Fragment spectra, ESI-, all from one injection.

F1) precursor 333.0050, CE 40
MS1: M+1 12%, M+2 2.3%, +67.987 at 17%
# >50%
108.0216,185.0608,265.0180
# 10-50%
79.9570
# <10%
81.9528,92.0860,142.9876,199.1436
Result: Ion C13H10NaO7S-, likely [M-H+HCOONa]- of C12H10O5S; structure open. This ion alone may not settle the call. RT = 10.8 min.
Peak assignments: 108.0216 = C6H4O2-• | 185.0608 = C12H9O2- | 265.0180 = C12H9O5S- loss of CHNaO2

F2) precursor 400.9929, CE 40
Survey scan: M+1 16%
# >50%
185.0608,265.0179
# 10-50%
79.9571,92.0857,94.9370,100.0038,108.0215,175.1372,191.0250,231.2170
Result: Candidate ion formulas, none certain: C13H9N2O11S-, score 0.38. RT = 10.9 min

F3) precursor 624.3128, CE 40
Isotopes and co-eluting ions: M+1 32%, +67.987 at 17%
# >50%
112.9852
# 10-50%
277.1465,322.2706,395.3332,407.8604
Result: Ion formula probably C26H52NNaO12P-. This ion alone may not settle the call. RT = 11.0 min.
Peak assignments: 112.9852 = C2H2NaO4- | 277.1465 = C19H19NO-•

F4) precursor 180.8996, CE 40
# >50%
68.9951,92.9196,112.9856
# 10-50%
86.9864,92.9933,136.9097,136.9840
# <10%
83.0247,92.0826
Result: Reads as inorganic or metal-containing ion. The spectrum may be mixed. RT = 11.0 min

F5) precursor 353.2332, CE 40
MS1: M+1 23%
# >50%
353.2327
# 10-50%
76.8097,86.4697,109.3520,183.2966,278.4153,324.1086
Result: The ion is C20H33O5-. A better scan would help confirm this. Some main peaks are unassigned, so the spectrum may be mixed. RT = 11.1 min

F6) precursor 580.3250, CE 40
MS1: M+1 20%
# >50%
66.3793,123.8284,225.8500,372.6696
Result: The ion is C27H51NO10P-. A better scan would help confirm this. Some main peaks are unassigned, so the spectrum may be mixed. RT = 11.1 min

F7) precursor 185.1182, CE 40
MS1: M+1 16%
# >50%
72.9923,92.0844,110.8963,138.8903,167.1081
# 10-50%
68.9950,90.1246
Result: Ion C10H17O3-, likely [M-H]- of C10H18O3; structure open. Some main peaks are unassigned, so the spectrum may be mixed. RT = 11.2 min

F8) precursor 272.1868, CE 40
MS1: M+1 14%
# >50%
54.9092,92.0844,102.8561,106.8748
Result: Ion formula probably C14H26NO4-. Some main peaks are unassigned, so the spectrum may be mixed. RT = 11.2 min

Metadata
Organism: Canis lupus familiaris
Acquired on: Thermo Q Exactive Orbitrap
Material: serum
Sample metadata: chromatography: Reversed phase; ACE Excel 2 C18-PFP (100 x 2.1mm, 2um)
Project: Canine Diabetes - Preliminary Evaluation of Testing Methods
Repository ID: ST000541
